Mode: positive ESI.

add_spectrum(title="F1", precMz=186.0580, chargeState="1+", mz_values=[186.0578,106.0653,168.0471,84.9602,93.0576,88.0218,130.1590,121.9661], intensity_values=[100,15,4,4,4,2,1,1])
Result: Tentative composition C8H12NO2S+. Estimated probability 0.62. tR 1.3 min.
Assigned peaks: 186.0578 precursor | 106.0653 C7H8N+ (CH4O2S lost) | 93.0576 C6H7N+• | 88.0218 C3H6NS+ (C5H6O2 lost)

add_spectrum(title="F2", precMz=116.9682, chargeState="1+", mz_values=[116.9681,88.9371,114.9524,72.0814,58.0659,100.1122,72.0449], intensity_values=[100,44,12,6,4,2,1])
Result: Likely inorganic or metal-containing ion. Estimated probability 0.80. tR 1.3 min.

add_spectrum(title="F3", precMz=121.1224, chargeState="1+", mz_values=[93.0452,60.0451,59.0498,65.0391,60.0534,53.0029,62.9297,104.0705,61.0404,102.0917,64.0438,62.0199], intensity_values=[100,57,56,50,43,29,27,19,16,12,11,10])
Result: Not annotated. tR 1.3 min.

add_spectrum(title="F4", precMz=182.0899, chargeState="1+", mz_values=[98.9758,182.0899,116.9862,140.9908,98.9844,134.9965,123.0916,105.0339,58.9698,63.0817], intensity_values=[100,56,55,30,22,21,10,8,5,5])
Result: Tentative composition C6H13N3NaO2+. Another ion of the same compound would help confirm this. Some main peaks are unassigned, so the spectrum may be mixed. tR 1.4 min.

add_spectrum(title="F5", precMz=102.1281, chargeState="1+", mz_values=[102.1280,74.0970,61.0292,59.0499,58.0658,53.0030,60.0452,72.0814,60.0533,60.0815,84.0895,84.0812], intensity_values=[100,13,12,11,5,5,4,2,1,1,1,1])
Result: Tentative composition C6H16N+. tR 1.4 min.

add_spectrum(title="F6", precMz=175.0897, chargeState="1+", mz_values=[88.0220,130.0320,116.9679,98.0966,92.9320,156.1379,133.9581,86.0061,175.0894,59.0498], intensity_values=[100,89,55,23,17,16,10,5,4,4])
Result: Likely formula C7H14N2OS ([M+H]+, ion C7H15N2OS+). Estimated probability 0.73. tR 1.4 min.
Possible structures for C7H14N2OS [M+H]+ (probability): N,N-dimethylmorpholine-4-carbothioamide, CN(C)C(=S)N1CCOCC1 29% | none of these 71%
Assigned peaks: 175.0894 precursor | 130.0320 C5H8NOS+ (C2H7N lost) | 98.0966 C6H12N+ (CH3NOS lost) | 88.0220 C3H6NS+ (C4H9NO lost) | 86.0061 C3H4NS+ (C4H11NO lost)

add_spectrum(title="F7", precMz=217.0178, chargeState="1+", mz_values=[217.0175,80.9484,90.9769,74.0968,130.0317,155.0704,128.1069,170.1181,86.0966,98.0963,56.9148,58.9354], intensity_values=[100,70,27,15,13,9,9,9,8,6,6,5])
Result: Likely inorganic or metal-containing ion. This scan alone may not settle the call. Estimated probability 0.78. tR 1.4 min.

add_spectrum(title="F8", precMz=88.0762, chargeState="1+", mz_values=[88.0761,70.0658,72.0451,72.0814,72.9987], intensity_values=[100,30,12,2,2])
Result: Likely formula C4H9NO ([M+H]+, ion C4H10NO+). Estimated probability 0.83. tR 1.4 min.
Assigned peaks: 88.0761 precursor | 72.0451 C3H6NO+ (CH4 lost) | 70.0658 C4H8N+ (H2O lost)

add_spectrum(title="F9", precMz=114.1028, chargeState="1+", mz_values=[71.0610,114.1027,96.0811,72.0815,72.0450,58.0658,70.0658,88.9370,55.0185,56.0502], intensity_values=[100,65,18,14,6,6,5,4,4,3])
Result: Likely formula C5H11N3 ([M+H]+, ion C5H12N3+). Estimated probability 0.73. tR 1.4 min.
Assigned peaks: 114.1027 precursor | 72.0815 C4H10N+ (CH2N2 lost) | 71.0610 C3H7N2+ (C2H5N lost) | 70.0658 C4H8N+ (CH4N2 lost) | 58.0658 C3H8N+ (C2H4N2 lost)

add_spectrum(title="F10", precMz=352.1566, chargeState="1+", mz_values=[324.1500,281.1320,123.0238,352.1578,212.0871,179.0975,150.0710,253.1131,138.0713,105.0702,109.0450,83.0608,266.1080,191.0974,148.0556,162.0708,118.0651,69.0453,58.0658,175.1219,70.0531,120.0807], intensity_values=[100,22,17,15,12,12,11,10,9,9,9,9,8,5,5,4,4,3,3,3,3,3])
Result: Low-mass fragments fit 105.0702 C8H9+, 83.0608 C4H7N2+. tR 1.5 min.

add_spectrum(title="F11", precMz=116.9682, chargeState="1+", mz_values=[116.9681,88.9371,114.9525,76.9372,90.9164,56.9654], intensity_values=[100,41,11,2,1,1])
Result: Likely inorganic or metal-containing ion. Estimated probability 0.80. tR 1.5 min.

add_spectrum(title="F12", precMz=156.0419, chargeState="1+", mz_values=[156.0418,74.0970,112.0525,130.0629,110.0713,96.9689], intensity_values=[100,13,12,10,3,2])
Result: Mass differences fit CO2 to 112.0525, C3H9N to 96.9689. tR 1.6 min.

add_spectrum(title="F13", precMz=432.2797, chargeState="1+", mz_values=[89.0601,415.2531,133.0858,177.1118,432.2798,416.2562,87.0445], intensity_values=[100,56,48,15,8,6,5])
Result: Tentatively Nonaethylene glycol, OCCOCCOCCOCCOCCOCCOCCOCCOCCO (C18H38O10, [M+NH4]+). Estimated probability 0.70. tR 1.8 min.
Possible structures for C18H38O10 [M+NH4]+ (probability): Nonaethylene glycol, OCCOCCOCCOCCOCCOCCOCCOCCOCCO 70% | none of these 30%
Assigned peaks: 432.2798 precursor | 177.1118 C8H17O4+ | 133.0858 C6H13O3+ | 89.0601 C4H9O2+ | 87.0445 C4H7O2+

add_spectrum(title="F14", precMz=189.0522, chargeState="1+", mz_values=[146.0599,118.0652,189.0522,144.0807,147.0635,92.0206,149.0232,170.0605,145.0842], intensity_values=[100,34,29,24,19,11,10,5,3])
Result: Tentative composition C9H10NaO3+. Another ion of the same compound would help confirm this. Some main peaks are unassigned, so the spectrum may be mixed. tR 1.8 min.

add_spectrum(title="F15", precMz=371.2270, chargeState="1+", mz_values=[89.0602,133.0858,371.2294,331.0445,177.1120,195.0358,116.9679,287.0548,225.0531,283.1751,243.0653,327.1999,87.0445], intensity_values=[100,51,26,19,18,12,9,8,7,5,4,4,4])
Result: C20H27N5O2, seen as [M+H]+; assigned to Cilostazol, O=C1CCc2cc(OCCCCc3nnnn3C3CCCCC3)ccc2N1. What was isolated is the M+1 isotope of that ion. Estimated probability 0.91. tR 1.9 min.

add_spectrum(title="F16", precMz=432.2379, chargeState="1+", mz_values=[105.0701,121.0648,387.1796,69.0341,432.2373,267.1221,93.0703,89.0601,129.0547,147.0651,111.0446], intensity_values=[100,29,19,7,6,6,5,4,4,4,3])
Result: Tentative composition C24H34NO6+. Estimated probability 0.85. tR 1.9 min.
Assigned peaks: 432.2373 precursor | 121.0648 C8H9O+ | 105.0701 C8H9+ | 93.0703 C7H9+ | 69.0341 C4H5O+

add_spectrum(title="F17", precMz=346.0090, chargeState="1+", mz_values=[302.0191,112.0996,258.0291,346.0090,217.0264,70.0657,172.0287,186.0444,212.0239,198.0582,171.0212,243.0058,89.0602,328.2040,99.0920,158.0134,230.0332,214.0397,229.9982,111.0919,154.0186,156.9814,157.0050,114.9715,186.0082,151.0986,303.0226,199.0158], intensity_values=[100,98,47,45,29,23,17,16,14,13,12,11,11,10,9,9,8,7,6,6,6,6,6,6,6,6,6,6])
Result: Mass differences fit CO2 to 302.0191. Low-mass fragments fit 111.0919 C6H11N2+, 99.0920 C5H11N2+, 89.0602 C4H9O2+, 70.0657 C4H8N+. Commonly read as 70.0657 (proline immonium), though other structures fit. tR 2.0 min.

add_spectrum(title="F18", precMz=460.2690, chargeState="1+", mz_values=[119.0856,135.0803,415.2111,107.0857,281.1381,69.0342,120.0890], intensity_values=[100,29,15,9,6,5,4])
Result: Candidate ion formulas, none certain: C26H38NO6+, score 0.81. Assuming C26H38NO6+: main product ions: 281.1381 C15H21O5+, 135.0803 C9H11O+, 119.0856 C9H11+, 107.0857 C8H11+, 69.0342 C4H5O+. tR 2.0 min.

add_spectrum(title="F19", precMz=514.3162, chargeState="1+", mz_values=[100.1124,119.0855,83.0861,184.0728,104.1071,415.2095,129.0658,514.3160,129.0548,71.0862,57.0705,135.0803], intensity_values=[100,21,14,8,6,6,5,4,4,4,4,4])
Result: Tentative composition C30H44NO6+. Estimated probability 0.81. tR 2.0 min.
Assigned peaks: 514.3160 precursor | 119.0855 C9H11+ | 104.1071 C5H14NO+ | 100.1124 C6H14N+ | 83.0861 C6H11+

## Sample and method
Instrument: Q-Exactive MS
Study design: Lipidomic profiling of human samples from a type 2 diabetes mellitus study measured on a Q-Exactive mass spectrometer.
Run type: pooled QC
Data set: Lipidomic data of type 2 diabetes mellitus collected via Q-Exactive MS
